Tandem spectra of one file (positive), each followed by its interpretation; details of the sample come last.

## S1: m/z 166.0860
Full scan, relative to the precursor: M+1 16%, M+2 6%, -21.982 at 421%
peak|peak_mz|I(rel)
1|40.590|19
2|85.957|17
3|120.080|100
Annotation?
C9H12NO2+; most likely C9H11NO2 as [M+H]+. No structure assigned. A better scan would help confirm this. Confidence 0.79. RT 472 s. CE 50.
Annotated peaks: 120.080 C8H10N+ loss of CH2O2
Chance of each structure for C9H11NO2 [M+H]+: Phenylalanine, NC(Cc1ccccc1)C(=O)O: 0.13 | not listed: 0.87

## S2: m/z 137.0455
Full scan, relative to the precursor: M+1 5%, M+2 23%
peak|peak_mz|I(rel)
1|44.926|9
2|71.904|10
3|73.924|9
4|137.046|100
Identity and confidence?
Ion formula probably C5H5N4O+. A better scan would help confirm this. RT 475 s. CE 50.

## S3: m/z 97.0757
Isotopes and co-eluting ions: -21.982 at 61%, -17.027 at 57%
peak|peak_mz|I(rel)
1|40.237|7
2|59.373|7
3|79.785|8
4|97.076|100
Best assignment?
Ion formula C5H9N2+; adduct and structure open. A better scan would help confirm this. RT 476 s. CE 50.

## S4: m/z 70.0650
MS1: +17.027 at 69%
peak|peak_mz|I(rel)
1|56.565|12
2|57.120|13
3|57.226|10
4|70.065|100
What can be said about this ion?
Ion formula C4H8N+; adduct and structure open. May be an in-source fragment. RT 475 s. CE 50.

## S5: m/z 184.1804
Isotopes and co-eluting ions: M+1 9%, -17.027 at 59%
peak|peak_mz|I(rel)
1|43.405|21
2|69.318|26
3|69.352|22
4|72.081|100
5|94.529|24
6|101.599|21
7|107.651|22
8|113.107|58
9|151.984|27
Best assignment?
C10H22N3+; most likely C10H21N3 as [M+H]+. No structure assigned. Much of the strong signal is not assigned to this ion. RT 474 s. CE 50.

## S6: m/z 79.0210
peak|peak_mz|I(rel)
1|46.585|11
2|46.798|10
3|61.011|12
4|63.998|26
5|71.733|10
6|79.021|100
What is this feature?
Best structure, with high confidence: Dimethyl sulfoxide, C[S+](C)[O-] (C2H6OS, [M+H]+). Confidence 0.90. RT 474 s. CE 50.
Annotated peaks: 79.021 C2H7OS+ precursor | 61.011 C2H5S+ loss of H2O
Chance of each structure for C2H6OS [M+H]+: Dimethyl sulfoxide, C[S+](C)[O-]: 0.90 | not listed: 0.10

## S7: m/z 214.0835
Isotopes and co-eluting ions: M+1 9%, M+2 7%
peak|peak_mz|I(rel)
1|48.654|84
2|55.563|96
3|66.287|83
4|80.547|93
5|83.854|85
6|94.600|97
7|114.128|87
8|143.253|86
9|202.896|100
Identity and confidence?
Ion formula C8H17KNO3+; adduct and structure open. This ion alone may not settle the call. Much of the strong signal is not assigned to this ion. RT 473 s. CE 50.

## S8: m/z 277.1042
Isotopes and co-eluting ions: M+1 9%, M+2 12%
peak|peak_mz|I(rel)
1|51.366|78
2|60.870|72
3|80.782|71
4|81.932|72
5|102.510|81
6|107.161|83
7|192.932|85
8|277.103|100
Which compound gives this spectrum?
Ion formula C10H22KO6+; adduct and structure open. This ion alone may not settle the call. Much of the strong signal is not assigned to this ion. RT 475 s. CE 50.

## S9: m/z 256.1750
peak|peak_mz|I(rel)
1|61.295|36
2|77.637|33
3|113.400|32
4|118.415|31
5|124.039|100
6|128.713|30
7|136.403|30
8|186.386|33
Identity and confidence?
Ion formula C10H26NO6+; adduct and structure open. This ion alone may not settle the call. Much of the strong signal is not assigned to this ion. The spectrum may be mixed. RT 475 s. CE 50.

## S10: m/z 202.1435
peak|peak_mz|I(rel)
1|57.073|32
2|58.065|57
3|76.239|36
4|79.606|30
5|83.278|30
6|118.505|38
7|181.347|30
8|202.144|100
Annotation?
Ion formula C10H20NO3+; adduct and structure open. A better scan would help confirm this. Much of the strong signal is not assigned to this ion. The spectrum may be mixed. RT 472 s. CE 50.

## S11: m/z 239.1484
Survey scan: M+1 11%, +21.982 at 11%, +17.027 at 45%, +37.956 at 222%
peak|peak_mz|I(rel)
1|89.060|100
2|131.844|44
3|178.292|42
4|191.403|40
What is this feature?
Ion formula C10H23O6+; adduct and structure open. A better scan would help confirm this. Much of the strong signal is not assigned to this ion. RT 475 s. CE 50.

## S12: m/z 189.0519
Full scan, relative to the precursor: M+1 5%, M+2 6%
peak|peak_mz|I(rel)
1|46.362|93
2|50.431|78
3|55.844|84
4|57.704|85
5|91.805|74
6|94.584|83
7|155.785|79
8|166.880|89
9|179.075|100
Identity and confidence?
Ion formula probably C6H14KO4+. This ion alone may not settle the call. Much of the strong signal is not assigned to this ion. RT 474 s. CE 50.

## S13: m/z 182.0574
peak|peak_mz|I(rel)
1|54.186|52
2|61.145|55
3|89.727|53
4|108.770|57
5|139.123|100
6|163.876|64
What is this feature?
Ion formula C7H13KNO2+; adduct and structure open. This ion alone may not settle the call. Much of the strong signal is not assigned to this ion. The spectrum may be mixed. RT 472 s. CE 50.

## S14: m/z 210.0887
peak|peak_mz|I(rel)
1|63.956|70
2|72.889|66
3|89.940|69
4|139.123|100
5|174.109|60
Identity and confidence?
Ion formula probably C9H17KNO2+. This ion alone may not settle the call. Much of the strong signal is not assigned to this ion. The spectrum may be mixed. RT 473 s. CE 50.

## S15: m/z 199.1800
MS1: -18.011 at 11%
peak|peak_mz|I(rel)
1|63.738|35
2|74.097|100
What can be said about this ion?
C11H23N2O+; most likely C11H22N2O as [M+H]+. No structure assigned. Likely class: Organic carbonic acids and derivatives. A better scan would help confirm this. Confidence 0.89. RT 475 s. CE 50.
Annotated peaks: 74.097 C4H12N+
Chance of each structure for C11H22N2O [M+H]+: 3-cyclohexyl-1,1-diethylurea, CCN(CC)C(=O)NC1CCCCC1: 0.18 | not listed: 0.82

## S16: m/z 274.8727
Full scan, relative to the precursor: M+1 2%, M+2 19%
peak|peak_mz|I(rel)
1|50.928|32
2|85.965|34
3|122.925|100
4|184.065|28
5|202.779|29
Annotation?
Likely inorganic or metal-containing ion. Confidence 0.65. RT 475 s. CE 50.

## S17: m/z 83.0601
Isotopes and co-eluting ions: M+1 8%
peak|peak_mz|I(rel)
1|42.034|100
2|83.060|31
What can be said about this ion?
Ion formula C4H7N2+; adduct and structure open. A better scan would help confirm this. Confidence 0.98. RT 473 s. CE 50.
Annotated peaks: 83.060 C4H7N2+ precursor | 42.034 C2H4N+ loss of C2H3N

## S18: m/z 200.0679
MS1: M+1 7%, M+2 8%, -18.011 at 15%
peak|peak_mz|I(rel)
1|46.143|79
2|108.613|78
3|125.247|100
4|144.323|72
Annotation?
Ion formula C7H15KNO3+; adduct and structure open. This ion alone may not settle the call. Much of the strong signal is not assigned to this ion. RT 473 s. CE 50.

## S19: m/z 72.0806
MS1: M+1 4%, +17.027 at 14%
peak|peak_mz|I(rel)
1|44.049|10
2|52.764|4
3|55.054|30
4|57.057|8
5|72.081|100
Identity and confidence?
C4H10N+; most likely C4H9N as [M+H]+. No structure assigned. Confidence 0.91. RT 476 s. CE 50.
Annotated peaks: 72.081 C4H10N+ precursor | 55.054 C4H7+ loss of NH3 | 44.049 C2H6N+ loss of C2H4
Chance of each structure: Pyrrolidine, C1CCNC1 as [M+H]+: 0.21 | 1-amino-2-methylpropan-2-ol, CC(C)(O)CN as [M+H-H2O]+: 0.05 | not listed: 0.74

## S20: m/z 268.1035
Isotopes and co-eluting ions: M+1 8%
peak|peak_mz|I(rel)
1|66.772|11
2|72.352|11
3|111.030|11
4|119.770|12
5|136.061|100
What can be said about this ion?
Ion formula C10H14N5O4+; adduct and structure open. A better scan would help confirm this. Confidence 0.94. RT 475 s. CE 50.
Annotated peaks: 136.061 C5H6N5+
Chance of each structure for C10H13N5O4 [M+H]+: 2-(hydroxymethyl)-5-(2-imino-1H-purin-9-yl)oxolane-3,4-diol, N=c1nc2c(c[nH]1)ncn2C1OC(CO)C(O)C1O: 0.21 | Adenosine, Nc1ncnc2c1ncn2C1OC(CO)C(O)C1O: 0.05 | 2-(6-aminopurin-9-yl)oxane-3,4,5-triol, Nc1ncnc2c1ncn2C1OCC(O)C(O)C1O: 0.03 | not listed: 0.71

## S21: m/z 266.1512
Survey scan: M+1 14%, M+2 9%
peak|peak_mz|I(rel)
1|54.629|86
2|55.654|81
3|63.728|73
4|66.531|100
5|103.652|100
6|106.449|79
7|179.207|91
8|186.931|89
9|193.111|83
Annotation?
Ion formula C13H25KNO2+; adduct and structure open. This ion alone may not settle the call. Much of the strong signal is not assigned to this ion. RT 474 s. CE 50.

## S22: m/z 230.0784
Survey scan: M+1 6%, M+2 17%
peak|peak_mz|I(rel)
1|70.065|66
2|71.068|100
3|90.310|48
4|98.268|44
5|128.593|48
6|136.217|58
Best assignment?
Ion formula C8H17KNO4+; adduct and structure open. This ion alone may not settle the call. Much of the strong signal is not assigned to this ion. RT 472 s. CE 50.

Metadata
Mass spectrometer: Thermo Orbitrap Exploris 240
Run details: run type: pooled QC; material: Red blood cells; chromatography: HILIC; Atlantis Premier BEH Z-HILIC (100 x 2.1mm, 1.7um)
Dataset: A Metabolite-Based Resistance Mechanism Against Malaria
